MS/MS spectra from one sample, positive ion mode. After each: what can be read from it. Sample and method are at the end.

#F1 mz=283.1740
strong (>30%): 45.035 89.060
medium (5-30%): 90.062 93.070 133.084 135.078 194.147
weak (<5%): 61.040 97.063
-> Ion formula probably C12H27O7+. The call may need more than this one scan.

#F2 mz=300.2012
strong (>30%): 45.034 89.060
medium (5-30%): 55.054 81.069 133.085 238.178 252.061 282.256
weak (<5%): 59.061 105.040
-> [M+NH4]+ of C12H26O7, probably Hexaethylene glycol, OCCOCCOCCOCCOCCOCCO.
Peak formulas, by exact mass: 133.085: C6H13O3+ | 89.060: C4H9O2+ | 81.069: C6H9+ | 55.054: C4H7+ | 45.034: C2H5O+
Structure candidates for C12H26O7 [M+NH4]+, most likely first: Hexaethylene glycol, OCCOCCOCCOCCOCCOCCO (89%) | something else (11%)

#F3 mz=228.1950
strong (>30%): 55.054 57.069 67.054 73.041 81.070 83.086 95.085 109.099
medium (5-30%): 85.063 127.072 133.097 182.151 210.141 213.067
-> Ion formula probably C13H26NO2+. The call may need more than this one scan.
Peak formulas, by exact mass: 95.085: C7H11+ | 83.086: C6H11+ | 81.070: C6H9+ | 67.054: C5H7+ | 57.069: C4H9+ | 55.054: C4H7+

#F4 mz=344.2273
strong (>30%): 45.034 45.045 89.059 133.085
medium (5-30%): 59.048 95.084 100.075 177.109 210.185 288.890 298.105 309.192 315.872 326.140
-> Neutral losses: H2O + NH3 to 309.192. By mass alone: 89.059 C4H9O2+, 59.048 C3H7O+, 45.034 C2H5O+.

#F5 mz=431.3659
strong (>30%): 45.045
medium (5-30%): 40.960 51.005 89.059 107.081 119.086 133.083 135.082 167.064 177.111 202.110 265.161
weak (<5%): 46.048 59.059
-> By mass alone: 119.086 C9H11+, 107.081 C3H11N2O2+, 89.059 C4H9O2+.

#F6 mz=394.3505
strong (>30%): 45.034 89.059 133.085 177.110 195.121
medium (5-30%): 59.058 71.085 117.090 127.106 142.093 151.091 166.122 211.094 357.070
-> By mass alone: 89.059 C4H9O2+, 71.085 C5H11+, 45.034 C2H5O+.

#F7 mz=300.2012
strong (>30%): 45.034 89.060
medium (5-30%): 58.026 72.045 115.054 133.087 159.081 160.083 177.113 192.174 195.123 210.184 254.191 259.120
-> [M+NH4]+ of C12H26O7, probably Hexaethylene glycol, OCCOCCOCCOCCOCCOCCO.
Peak formulas, by exact mass: 195.123: C8H19O5+ | 159.081: C11H11O+ | 133.087: C6H13O3+ | 115.054: C9H7+ | 89.060: C4H9O2+ | 45.034: C2H5O+
Structure candidates for C12H26O7 [M+NH4]+, most likely first: Hexaethylene glycol, OCCOCCOCCOCCOCCOCCO (87%) | something else (13%)

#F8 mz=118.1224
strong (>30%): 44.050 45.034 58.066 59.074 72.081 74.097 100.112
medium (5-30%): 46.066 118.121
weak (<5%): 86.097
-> [M+H]+ of C6H15NO, probably N,N-Diethylethanolamine, CCN(CC)CCO. Likely class: Organonitrogen compounds.
Peak formulas, by exact mass: 118.121: C6H16NO+ precursor | 100.112: C6H14N+ (H2O lost) | 86.097: C5H12N+ (CH4O lost) | 74.097: C4H12N+ (C2H4O lost) | 72.081: C4H10N+ (C2H6O lost) | 58.066: C3H8N+ (C3H8O lost) | 46.066: C2H8N+ (C4H8O lost) | 45.034: C2H5O+ (C4H11N lost) | 44.050: C2H6N+ (C4H10O lost)
Structure candidates for C6H15NO [M+H]+, most likely first: N,N-Diethylethanolamine, CCN(CC)CCO (80%) | something else (20%)

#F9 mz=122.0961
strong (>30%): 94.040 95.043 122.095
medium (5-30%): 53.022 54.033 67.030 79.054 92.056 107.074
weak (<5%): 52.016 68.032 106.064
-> The ion is C8H12N+.

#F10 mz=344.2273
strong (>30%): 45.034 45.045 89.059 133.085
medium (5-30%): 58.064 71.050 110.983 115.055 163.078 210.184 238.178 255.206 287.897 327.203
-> Tentatively heptaethylene glycol, OCCOCCOCCOCCOCCOCCOCCO (C14H30O8, [M+NH4]+). The call may need more than this one scan.
Peak formulas, by exact mass: 210.184: C13H24NO+ | 133.085: C6H13O3+ | 115.055: C9H7+ | 89.059: C4H9O2+ | 45.034: C2H5O+
Structure candidates for C14H30O8 [M+NH4]+, most likely first: heptaethylene glycol, OCCOCCOCCOCCOCCOCCOCCO (55%) | something else (45%)

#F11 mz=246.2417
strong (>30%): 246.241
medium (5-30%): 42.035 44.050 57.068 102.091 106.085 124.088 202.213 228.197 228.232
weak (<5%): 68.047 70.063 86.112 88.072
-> Ion C14H32NO2+, likely [M+H]+ of C14H31NO2; structure open.

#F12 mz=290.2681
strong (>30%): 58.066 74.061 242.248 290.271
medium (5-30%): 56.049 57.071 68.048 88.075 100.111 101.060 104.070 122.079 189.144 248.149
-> Ranked ion formulas (unconfirmed): C16H36NO3+ (score 0.67, explains 60%). If C16H36NO3+: fragments: 242.248 C15H32NO+, 104.070 C4H10NO2+, 101.060 C5H9O2+, 88.075 C4H10NO+, 74.061 C3H8NO+, 58.066 C3H8N+, 57.071 C4H9+, 56.049 C3H6N+.

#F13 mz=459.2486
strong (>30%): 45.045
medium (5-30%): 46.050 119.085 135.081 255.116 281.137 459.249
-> By mass alone: 135.081 C9H11O+, 119.085 C9H11+.

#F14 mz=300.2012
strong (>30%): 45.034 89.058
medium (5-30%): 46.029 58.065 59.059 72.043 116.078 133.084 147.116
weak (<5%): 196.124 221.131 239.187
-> [M+NH4]+ of C12H26O7, probably Hexaethylene glycol, OCCOCCOCCOCCOCCOCCO.
Peak formulas, by exact mass: 147.116: C11H15+ | 89.058: C4H9O2+ | 45.034: C2H5O+
Structure candidates for C12H26O7 [M+NH4]+, most likely first: Hexaethylene glycol, OCCOCCOCCOCCOCCOCCO (88%) | something else (12%)

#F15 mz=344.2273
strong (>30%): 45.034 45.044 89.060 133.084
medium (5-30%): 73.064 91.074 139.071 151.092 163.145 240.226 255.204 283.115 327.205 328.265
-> By mass alone: 91.074 C4H11O2+, 89.060 C4H9O2+, 45.034 C2H5O+.

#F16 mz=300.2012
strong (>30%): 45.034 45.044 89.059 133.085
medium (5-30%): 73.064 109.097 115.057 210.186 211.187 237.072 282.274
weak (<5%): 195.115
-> [M+NH4]+ of C12H26O7, probably Hexaethylene glycol, OCCOCCOCCOCCOCCOCCO. A better scan would help confirm this.
Peak formulas, by exact mass: 133.085: C6H13O3+ | 89.059: C4H9O2+ | 73.064: C4H9O+ | 45.034: C2H5O+
Structure candidates for C12H26O7 [M+NH4]+, most likely first: Hexaethylene glycol, OCCOCCOCCOCCOCCOCCO (85%) | something else (15%)

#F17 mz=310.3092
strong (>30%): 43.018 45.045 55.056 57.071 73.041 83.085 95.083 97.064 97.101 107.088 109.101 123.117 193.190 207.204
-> Ion formula probably C20H40NO+.
Peak formulas, by exact mass: 123.117: C9H15+ | 109.101: C8H13+ | 97.101: C7H13+ | 97.064: C6H9O+ | 83.085: C6H11+ | 57.071: C4H9+ | 43.018: C2H3O+

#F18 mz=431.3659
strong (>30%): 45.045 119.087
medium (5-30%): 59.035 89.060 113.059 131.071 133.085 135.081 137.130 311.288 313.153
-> By mass alone: 135.081 C9H11O+, 131.071 C6H11O3+, 89.060 C4H9O2+.

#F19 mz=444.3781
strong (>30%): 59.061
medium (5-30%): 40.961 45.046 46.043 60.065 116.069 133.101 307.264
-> By mass alone: 133.101 C10H13+, 59.061 C2H7N2+. Ranked ion formulas (unconfirmed): C24H50N3O4+ (score 0.11, explains 49%).

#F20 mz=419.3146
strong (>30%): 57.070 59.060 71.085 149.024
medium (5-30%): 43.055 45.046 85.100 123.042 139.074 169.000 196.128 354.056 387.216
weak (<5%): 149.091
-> Tentatively Diisononyl phthalate, CC(C)CCCCCCOC(=O)c1ccccc1C(=O)OCCCCCCC(C)C or a related isomer (C26H42O4, [M+H]+). Likely class: Benzene and substituted derivatives. A better scan would help confirm this.
Peak formulas, by exact mass: 139.074: C8H11O2+ | 85.100: C6H13+ | 71.085: C5H11+ | 57.070: C4H9+
Structure candidates for C26H42O4 [M+H]+, most likely first: Diisononyl phthalate, CC(C)CCCCCCOC(=O)c1ccccc1C(=O)OCCCCCCC(C)C (66%) | Bis(3,5,5-trimethylhexyl) phthalate, CC(CCOC(=O)c1ccccc1C(=O)OCCC(C)CC(C)(C)C)CC(C)(C)C (7%) | something else (27%)

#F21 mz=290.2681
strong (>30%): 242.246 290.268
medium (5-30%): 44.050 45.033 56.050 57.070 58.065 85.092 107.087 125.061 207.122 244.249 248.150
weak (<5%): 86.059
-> Ion C16H36NO3+, likely [M+H]+ of C16H35NO3; structure open.
Peak formulas, by exact mass: 290.268: C16H36NO3+ precursor | 242.246: C15H32NO+ (CH4O2 lost) | 86.059: C4H8NO+ | 58.065: C3H8N+ | 57.070: C4H9+ | 56.050: C3H6N+ | 45.033: C2H5O+ | 44.050: C2H6N+

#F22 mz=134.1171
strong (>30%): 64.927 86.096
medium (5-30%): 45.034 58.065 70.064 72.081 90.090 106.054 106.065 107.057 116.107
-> Ion C6H16NO2+, likely [M+H]+ of C6H15NO2; structure open.
Peak formulas, by exact mass: 116.107: C6H14NO+ (H2O lost) | 90.090: C4H12NO+ (C2H4O lost) | 86.096: C5H12N+ (CH4O2 lost) | 72.081: C4H10N+ (C2H6O2 lost) | 70.064: C4H8N+ (C2H8O2 lost) | 58.065: C3H8N+ (C3H8O2 lost) | 45.034: C2H5O+ (C4H11NO lost)

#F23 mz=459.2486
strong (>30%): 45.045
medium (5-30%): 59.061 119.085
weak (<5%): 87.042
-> By mass alone: 119.085 C9H11+, 59.061 C2H7N2+.

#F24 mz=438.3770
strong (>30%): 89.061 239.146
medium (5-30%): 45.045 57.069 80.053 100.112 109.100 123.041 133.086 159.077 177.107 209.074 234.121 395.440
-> By mass alone: 100.112 C6H14N+, 57.069 C4H9+.

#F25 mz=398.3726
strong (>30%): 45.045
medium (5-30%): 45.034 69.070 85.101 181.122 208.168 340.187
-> Ranked ion formulas (unconfirmed): C23H48N3O2+ (score 0.70, explains 80%). Top candidate: [M+H]+ of C23H47N3O2. If C23H48N3O2+: fragment formulas: 208.168 C13H22NO+, 181.122 C11H17O2+, 85.101 C6H13+, 69.070 C5H9+, 45.034 C2H5O+.

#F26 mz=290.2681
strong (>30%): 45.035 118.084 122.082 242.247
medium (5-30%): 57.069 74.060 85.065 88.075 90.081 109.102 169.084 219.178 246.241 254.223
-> By mass alone: 122.082 C4H12NO3+, 88.075 C4H10NO+, 85.065 C5H9O+, 74.060 C3H8NO+, 57.069 C4H9+.

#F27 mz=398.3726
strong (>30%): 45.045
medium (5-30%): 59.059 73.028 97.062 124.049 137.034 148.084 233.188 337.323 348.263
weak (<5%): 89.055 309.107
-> By mass alone: 73.028 C3H5O2+. Ranked ion formulas (unconfirmed): C23H48N3O2+ (score 0.27, explains 47%).

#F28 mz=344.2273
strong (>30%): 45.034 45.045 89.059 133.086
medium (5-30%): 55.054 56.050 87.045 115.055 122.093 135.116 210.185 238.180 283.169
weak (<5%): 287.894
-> The ion is C14H34NO8+.
Peak formulas, by exact mass: 210.185: C13H24NO+ | 135.116: C10H15+ | 133.086: C6H13O3+ | 89.059: C4H9O2+ | 87.045: C4H7O2+ | 55.054: C4H7+ | 45.034: C2H5O+

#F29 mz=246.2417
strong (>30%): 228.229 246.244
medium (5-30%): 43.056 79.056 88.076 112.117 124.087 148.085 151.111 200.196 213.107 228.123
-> Ion formula probably C14H32NO2+. A better scan would help confirm this.

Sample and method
Organism: Homo sapiens
Mass spectrometer: 6545 Q-TOF LC/MS
Dataset: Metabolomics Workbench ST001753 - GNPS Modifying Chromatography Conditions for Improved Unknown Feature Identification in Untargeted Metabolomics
Keywords: GNPS
